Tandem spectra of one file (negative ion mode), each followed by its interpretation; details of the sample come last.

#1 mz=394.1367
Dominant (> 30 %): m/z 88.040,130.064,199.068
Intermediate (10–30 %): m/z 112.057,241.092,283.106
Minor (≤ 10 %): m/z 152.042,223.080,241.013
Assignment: Low-mass fragments fit 88.040 C3H6NO2-. Formula: undetermined. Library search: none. RT = 334 s

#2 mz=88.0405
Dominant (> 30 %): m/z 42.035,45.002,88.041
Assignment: Composition C3H6NO2-; not identified further. (p = 1.00). RT = 332 s.
Peaks:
m/z 42.035 C2H4N- loss of CH2O2
m/z 88.041 C3H6NO2- precursor

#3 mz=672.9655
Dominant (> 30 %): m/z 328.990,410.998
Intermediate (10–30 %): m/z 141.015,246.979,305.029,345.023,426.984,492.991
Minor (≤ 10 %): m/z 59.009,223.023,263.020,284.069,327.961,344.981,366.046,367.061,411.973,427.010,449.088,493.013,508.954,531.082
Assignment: Probably not a sample metabolite as such: salt cluster ion, C12H20N2O19Na6K-. A better scan would help confirm this. (p = 0.72). RT = 328 s

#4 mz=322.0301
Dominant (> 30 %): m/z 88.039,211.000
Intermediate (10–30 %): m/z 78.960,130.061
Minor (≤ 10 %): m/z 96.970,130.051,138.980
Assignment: Low-mass fragments fit 88.039 C3H6NO2-. Formula: undetermined. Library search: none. RT = 334 s

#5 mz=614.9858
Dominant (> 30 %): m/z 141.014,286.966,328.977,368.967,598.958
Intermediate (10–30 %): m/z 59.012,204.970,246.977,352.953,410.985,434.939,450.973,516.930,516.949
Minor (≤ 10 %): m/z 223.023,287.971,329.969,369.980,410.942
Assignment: Likely inorganic or metal-containing ion. A better scan would help confirm this. (p = 0.78). RT = 329 s

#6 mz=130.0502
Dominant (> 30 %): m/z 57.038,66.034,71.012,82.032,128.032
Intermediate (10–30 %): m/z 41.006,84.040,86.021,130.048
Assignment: Composition C5H8NO3-; not identified further. Much of the strong signal is not assigned to this ion. RT = 332 s

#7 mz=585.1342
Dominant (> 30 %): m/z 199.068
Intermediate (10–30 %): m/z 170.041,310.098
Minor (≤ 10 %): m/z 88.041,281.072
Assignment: Low-mass fragments fit 88.041 C3H6NO2-. Formula: undetermined. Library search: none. RT = 333 s

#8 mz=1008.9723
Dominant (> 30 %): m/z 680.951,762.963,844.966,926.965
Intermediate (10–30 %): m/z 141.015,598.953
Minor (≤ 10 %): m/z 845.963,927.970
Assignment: Probably not a sample metabolite as such: salt cluster ion, C22H36O26PNa8K2-. (p = 0.90). RT = 327 s

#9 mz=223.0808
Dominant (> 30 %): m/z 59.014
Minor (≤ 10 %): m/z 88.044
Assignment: Composition C8H15O7-; not identified further. A better scan would help confirm this. (p = 0.97). RT = 335 s.
Possible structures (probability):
Rhamnose, CC1OC(O)C(O)C(O)C1O as [M+CH3COO]- 0.17
Mannitol 1-acetate, CC(=O)OCC(O)C(O)C(O)C(O)CO as [M-H]- 0.04
other 0.79
Peaks:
m/z 59.014 C2H3O2- loss of C6H12O5

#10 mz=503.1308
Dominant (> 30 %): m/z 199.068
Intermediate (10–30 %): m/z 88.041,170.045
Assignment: Low-mass fragments fit 88.041 C3H6NO2-. Formula candidates: C23H23N2O11-, score 0.15. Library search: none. RT = 333 s

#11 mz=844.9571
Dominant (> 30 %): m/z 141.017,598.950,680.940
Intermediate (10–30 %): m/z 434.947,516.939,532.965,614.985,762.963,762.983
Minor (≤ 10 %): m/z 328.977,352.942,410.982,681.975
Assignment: Probably not a sample metabolite as such: salt cluster ion, C18H30O22PNa6K2-. A better scan would help confirm this. (p = 0.90). RT = 327 s

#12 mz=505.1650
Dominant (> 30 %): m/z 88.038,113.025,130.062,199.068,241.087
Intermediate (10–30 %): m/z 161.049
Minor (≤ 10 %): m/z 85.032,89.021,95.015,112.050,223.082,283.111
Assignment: Low-mass fragments fit 113.025 C5H5O3-, 95.015 C5H3O2-. Possible markers: 113.025 (hexuronic acid or hexose fragment). Formula: undetermined. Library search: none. RT = 334 s

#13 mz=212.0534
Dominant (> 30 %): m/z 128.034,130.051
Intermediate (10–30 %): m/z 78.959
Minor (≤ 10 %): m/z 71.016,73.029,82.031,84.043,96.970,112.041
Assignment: Low-mass fragments fit 130.051 C5H8NO3-, 112.041 C5H6NO2-, 82.031 C4H4NO-, 73.029 C3H5O2-. Formula: undetermined. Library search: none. RT = 331 s

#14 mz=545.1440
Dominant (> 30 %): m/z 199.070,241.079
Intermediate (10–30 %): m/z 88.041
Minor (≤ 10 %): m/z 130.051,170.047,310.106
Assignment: Low-mass fragments fit 130.051 C5H8NO3-, 88.041 C3H6NO2-. Formula: undetermined. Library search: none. RT = 333 s

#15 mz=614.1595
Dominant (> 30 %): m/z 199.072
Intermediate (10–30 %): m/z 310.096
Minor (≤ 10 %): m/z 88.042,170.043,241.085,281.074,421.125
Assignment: Formula candidates: C21H33N3O16P-, score 0.19. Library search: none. RT = 333 s

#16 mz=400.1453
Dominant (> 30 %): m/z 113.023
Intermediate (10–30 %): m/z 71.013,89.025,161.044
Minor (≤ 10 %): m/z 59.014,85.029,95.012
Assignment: Formula candidates: C14H26NO12-, score 0.86. If C14H26NO12-: assigned ions: 161.044 C6H9O5-, 113.023 C5H5O3-, 89.025 C3H5O3-, 85.029 C4H5O2-, 71.013 C3H3O2-, 59.014 C2H3O2-. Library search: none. RT = 334 s

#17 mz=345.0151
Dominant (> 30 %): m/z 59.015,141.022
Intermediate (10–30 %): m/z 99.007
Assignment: Probably not a sample metabolite as such: salt cluster ion, C8H13O9Na4-. (p = 0.91). RT = 327 s

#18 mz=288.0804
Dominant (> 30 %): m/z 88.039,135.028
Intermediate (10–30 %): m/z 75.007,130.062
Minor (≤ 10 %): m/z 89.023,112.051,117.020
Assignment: Formula candidates: C14H14N3O2S-, score 0.87. Top candidate: [M-H]- of C14H15N3O2S. If C14H14N3O2S-: peaks explained: 135.028 C8H7S-, 130.062 C4H8N3O2-, 112.051 C4H6N3O-, 88.039 C3H6NO2-. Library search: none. RT = 335 s

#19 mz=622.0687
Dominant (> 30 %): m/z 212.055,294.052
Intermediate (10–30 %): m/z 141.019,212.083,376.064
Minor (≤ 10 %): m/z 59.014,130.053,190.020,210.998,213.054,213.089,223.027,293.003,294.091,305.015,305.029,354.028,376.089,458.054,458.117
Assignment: Formula candidates: C17H26N3O18P2-, score 0.45. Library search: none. RT = 331 s

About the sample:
Source: Homo sapiens
Mass spectrometer: ABI Sciex 6600 TripleTOF
Preparation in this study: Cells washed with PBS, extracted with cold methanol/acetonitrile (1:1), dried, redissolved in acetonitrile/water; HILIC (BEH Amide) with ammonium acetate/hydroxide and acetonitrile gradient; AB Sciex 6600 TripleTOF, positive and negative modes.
Material: Cultured cells
Strain: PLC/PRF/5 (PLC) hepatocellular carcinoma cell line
Genotype: wild type
Run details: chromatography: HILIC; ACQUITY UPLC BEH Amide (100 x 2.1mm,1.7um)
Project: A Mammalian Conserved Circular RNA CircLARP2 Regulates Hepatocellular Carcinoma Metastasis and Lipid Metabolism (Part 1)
